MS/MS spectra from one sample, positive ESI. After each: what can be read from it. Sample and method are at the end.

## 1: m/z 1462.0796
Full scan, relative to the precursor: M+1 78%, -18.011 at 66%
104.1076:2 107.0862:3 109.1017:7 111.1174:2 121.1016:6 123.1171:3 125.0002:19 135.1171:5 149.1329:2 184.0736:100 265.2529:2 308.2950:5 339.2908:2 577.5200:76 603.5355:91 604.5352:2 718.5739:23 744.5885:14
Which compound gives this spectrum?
By mass alone: 121.1016 C9H13+, 109.1017 C8H13+. No confident formula. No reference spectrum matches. It comes off at 5.9 min. CE 40.

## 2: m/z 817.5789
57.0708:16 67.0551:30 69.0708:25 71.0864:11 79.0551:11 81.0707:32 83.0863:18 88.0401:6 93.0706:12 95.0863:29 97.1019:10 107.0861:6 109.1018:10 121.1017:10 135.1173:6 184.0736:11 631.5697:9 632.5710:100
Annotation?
[M+H]+ of PS 38:2, C44H82NO10P. What was isolated is the M+1 isotope of that ion. It comes off at 5.8 min. CE 40.

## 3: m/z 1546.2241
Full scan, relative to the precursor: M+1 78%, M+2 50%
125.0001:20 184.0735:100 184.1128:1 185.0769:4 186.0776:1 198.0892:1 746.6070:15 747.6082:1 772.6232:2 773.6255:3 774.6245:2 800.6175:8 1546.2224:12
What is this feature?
Probably SM 38:2;O3, C43H85N2O7P, as [2M+H]+. Another ion of the same compound would help confirm this. It comes off at 6.1 min. CE 40.
Fragment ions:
m/z 1546.2224 precursor
m/z 125.0001 C2H6O4P+

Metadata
Species: Homo sapiens
MS platform: Thermo Q Exactive HF hybrid Orbitrap
Study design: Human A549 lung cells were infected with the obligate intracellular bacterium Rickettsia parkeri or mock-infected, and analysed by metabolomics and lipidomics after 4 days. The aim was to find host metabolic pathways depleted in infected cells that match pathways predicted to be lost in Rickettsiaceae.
This injection: treatment: mock infection (DMEM only); time: 4 days; material: A549 cells; strain: A549
Study: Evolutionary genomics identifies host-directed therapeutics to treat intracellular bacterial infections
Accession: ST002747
